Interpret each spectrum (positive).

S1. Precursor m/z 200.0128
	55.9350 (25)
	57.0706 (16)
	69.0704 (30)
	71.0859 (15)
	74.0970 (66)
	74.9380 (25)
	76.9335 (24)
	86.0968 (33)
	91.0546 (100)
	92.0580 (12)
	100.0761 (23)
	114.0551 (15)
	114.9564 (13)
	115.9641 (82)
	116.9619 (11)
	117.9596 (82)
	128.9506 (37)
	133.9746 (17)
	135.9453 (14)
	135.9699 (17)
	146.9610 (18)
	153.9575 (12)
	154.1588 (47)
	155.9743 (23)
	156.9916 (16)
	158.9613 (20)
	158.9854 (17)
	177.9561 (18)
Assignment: Reads as inorganic or metal-containing ion. A better scan would help confirm this. (p = 0.78). Observed at 5.7 min.

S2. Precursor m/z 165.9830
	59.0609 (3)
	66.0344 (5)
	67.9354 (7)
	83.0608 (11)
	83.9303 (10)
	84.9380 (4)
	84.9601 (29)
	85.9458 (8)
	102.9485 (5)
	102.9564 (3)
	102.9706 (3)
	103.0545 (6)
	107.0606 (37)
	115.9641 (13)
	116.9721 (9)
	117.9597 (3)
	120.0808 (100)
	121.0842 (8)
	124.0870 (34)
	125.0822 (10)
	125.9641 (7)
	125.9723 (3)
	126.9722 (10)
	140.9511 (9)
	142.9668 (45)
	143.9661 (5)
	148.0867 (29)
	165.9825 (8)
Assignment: Not annotated. Observed at 5.7 min.

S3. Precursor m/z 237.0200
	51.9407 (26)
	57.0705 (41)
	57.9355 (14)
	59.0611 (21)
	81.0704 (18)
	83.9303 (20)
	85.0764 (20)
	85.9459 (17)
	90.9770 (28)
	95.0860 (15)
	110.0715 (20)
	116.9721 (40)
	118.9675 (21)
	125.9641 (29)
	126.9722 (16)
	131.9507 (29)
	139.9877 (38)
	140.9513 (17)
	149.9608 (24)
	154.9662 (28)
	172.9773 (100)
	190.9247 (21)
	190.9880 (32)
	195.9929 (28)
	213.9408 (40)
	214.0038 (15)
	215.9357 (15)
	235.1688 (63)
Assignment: Small ions: 85.0764 C4H9N2+, 59.0611 C2H7N2+, 57.0705 C4H9+. Observed at 5.7 min.

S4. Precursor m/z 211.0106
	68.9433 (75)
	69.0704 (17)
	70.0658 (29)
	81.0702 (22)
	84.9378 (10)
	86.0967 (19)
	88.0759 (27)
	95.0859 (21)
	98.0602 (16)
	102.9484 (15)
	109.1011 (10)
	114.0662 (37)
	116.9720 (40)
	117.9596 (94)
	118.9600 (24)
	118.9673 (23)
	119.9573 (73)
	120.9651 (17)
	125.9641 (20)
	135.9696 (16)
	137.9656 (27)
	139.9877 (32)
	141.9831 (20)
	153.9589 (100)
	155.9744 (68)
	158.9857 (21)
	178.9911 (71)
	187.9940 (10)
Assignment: Unassigned. Observed at 5.7 min.

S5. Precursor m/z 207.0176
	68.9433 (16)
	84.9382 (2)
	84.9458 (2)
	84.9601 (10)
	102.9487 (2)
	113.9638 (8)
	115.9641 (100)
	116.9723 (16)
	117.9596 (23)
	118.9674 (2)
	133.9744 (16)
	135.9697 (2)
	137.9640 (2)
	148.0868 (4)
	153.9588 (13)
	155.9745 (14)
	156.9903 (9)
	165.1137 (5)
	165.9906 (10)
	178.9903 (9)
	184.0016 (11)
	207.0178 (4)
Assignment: Reads as inorganic or metal-containing ion. (p = 0.80). Observed at 5.7 min.

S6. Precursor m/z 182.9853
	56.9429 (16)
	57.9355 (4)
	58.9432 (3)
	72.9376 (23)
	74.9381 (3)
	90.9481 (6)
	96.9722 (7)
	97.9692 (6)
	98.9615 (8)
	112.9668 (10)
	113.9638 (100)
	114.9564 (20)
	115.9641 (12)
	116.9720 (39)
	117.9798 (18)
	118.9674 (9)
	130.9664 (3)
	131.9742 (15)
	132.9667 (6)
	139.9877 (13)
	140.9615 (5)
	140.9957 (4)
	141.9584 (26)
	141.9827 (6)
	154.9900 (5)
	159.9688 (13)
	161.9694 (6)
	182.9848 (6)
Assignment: Reads as inorganic or metal-containing ion. (p = 0.65). Observed at 5.7 min.

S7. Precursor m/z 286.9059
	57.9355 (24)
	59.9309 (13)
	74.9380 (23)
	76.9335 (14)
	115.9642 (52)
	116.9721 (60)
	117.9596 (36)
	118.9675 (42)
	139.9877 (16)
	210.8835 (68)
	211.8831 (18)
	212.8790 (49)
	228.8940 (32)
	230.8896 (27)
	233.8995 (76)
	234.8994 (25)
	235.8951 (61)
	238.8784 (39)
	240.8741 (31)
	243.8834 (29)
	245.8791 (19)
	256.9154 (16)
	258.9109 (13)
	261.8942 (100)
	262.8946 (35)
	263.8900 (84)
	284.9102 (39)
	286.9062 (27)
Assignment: Reads as inorganic or metal-containing ion. (p = 0.80). Observed at 5.7 min.

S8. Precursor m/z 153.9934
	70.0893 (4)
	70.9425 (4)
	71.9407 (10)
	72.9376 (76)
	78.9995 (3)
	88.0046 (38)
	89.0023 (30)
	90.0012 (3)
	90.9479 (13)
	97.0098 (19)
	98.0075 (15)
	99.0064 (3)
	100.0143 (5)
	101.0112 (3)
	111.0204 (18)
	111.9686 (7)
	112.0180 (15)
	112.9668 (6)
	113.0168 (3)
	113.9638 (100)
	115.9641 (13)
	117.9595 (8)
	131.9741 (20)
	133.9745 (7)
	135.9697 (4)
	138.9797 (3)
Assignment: Reads as inorganic or metal-containing ion. A better scan would help confirm this. (p = 0.78). Observed at 5.7 min.

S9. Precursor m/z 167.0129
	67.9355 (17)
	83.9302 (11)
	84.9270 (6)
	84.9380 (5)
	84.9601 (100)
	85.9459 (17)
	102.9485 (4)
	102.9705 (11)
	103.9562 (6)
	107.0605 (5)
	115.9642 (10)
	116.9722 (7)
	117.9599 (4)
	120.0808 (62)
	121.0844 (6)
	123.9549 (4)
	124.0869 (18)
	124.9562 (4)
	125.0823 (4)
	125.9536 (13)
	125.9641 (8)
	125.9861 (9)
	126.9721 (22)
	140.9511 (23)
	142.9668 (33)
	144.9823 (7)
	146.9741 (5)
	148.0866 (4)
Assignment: Reads as inorganic or metal-containing ion. (p = 0.80). Observed at 5.8 min.

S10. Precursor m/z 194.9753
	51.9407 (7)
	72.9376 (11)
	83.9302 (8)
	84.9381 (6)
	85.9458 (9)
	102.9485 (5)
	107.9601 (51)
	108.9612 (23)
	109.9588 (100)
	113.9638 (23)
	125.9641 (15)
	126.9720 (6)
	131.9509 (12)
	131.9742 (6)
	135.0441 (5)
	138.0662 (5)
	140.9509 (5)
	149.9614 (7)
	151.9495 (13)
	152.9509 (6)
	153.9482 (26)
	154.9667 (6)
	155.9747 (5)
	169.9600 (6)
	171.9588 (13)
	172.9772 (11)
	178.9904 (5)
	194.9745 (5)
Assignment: Reads as inorganic or metal-containing ion. (p = 0.80). Observed at 5.8 min.

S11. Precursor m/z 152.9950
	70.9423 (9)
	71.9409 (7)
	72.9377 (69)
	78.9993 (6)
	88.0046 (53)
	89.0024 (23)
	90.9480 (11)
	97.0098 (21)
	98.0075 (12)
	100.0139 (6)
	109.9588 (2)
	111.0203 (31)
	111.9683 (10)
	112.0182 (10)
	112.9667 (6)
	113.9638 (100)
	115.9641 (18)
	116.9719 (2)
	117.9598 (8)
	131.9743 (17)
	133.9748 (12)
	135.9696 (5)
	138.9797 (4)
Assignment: Reads as inorganic or metal-containing ion. A better scan would help confirm this. (p = 0.78). Observed at 5.8 min.

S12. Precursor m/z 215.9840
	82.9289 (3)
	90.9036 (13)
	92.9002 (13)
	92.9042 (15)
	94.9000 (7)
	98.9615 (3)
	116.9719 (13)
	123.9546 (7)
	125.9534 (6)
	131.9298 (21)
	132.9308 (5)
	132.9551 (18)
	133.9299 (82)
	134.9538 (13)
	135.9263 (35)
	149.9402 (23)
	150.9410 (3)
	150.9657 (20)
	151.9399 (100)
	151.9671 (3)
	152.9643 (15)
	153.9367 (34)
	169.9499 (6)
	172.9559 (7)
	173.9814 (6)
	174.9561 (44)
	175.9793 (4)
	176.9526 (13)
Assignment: Reads as inorganic or metal-containing ion. (p = 0.80). Observed at 5.8 min.

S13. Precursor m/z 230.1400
	60.0451 (1)
	66.0344 (2) "C4H4N+"
	82.0656 (6) "C5H8N+"
	105.9632 (2)
	107.0606 (8) "C6H7N2+"
	116.9519 (1)
	118.9494 (1)
	118.9676 (1)
	119.9572 (1)
	120.9650 (2)
	121.9728 (2)
	124.0870 (23) "C6H10N3+"
	125.0904 (2)
	136.9596 (1)
	143.9807 (1)
	144.9884 (1)
	148.0866 (6) "C8H10N3+ (loss of C4H6N2)"
	149.0819 (6) "C7H9N4+ (loss of C5H7N)"
	149.9530 (1)
	164.9660 (1)
	165.9624 (2)
	167.9625 (1)
	172.0869 (1) "C10H10N3+ (loss of C2H6N2)"
	188.9779 (1)
	189.1132 (3) "C10H13N4+ (loss of C2H3N)"
	190.9790 (1)
	228.2316 (3)
	230.1397 (100) "C12H16N5+ (precursor)"
Assignment: Ion formula probably C12H16N5+. (p = 0.76). Observed at 5.8 min.

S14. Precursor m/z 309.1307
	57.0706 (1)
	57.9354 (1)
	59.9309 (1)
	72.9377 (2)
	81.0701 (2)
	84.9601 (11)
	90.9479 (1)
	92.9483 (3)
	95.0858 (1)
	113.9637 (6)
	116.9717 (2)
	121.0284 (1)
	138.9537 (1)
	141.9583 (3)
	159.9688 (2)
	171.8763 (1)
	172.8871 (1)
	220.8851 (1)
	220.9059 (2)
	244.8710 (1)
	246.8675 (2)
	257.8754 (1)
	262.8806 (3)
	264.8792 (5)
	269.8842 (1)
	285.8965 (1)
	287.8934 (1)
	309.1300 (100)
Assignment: Ion formula probably C12H17N6O4+. Another ion of the same compound would help confirm this. Observed at 5.8 min.

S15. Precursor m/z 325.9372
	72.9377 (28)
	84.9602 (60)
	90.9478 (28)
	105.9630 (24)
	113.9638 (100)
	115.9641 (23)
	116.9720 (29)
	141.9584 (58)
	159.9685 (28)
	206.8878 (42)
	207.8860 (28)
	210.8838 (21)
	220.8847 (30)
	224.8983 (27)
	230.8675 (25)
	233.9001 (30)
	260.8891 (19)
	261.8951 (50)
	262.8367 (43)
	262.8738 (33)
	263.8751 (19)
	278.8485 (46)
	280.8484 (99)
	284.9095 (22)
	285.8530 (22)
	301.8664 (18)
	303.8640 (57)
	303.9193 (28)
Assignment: Reads as inorganic or metal-containing ion. (p = 0.80). Observed at 5.8 min.

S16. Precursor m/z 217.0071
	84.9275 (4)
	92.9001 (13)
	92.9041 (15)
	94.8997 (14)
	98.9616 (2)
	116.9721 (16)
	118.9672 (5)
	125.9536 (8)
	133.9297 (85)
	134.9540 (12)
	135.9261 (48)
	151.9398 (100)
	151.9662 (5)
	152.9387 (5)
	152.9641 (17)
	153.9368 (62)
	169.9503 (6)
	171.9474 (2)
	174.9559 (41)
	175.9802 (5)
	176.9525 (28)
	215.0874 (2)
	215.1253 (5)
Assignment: Reads as inorganic or metal-containing ion. (p = 0.80). Observed at 5.8 min.

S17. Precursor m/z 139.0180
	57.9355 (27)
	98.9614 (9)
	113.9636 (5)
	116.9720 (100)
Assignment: Reads as inorganic or metal-containing ion. (p = 0.80). Observed at 5.8 min.

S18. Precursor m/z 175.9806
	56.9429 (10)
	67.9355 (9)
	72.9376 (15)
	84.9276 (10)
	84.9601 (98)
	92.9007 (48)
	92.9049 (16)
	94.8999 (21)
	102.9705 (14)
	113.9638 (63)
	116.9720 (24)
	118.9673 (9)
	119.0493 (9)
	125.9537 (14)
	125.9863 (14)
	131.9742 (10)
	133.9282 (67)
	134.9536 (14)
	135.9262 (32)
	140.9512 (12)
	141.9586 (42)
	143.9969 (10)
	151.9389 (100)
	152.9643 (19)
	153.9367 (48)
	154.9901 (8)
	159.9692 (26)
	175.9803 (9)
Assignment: Reads as inorganic or metal-containing ion. (p = 0.80). Observed at 5.8 min.

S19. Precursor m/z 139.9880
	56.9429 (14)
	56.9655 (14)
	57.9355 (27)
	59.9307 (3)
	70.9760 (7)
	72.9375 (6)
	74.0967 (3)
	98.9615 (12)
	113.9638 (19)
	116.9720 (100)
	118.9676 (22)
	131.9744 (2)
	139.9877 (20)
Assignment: Reads as inorganic or metal-containing ion. (p = 0.80). Observed at 5.8 min.

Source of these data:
Instrument: Q Exactive Plus
Method: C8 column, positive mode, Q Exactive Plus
Run type: pooled QC
Title: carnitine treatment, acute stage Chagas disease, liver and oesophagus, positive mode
